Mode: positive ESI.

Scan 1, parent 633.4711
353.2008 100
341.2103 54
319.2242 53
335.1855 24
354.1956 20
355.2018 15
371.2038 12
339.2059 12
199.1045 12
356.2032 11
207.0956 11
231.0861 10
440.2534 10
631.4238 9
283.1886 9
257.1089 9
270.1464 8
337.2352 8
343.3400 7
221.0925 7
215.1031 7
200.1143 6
Tentative composition C36H66NaO7+. This ion alone may not settle the call. Much of the strong signal is not assigned to this ion. Observed at 6.5 min.

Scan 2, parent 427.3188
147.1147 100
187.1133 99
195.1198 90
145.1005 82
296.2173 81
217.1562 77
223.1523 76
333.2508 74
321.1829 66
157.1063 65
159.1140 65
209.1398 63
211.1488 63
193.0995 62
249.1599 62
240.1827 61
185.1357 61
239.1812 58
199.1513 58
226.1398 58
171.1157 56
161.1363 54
Tentative composition C28H43O3+. A better scan would help confirm this. Much of the strong signal is not assigned to this ion. Observed at 6.7 min.

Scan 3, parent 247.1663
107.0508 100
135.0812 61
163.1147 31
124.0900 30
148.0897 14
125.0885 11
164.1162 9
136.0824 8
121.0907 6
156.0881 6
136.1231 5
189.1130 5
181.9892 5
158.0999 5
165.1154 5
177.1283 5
Tentative composition C12H19N6+. This spectrum alone may not be enough to confirm it. Much of the strong signal is not assigned to this ion. Observed at 6.6 min.

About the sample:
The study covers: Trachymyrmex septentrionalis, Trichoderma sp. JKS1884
Mass spectrometer: maXis
Run details: treatment: untreated (dry); extract: dichloromethane:methanol 2:1; time: day 2; material: fungus garden
Project: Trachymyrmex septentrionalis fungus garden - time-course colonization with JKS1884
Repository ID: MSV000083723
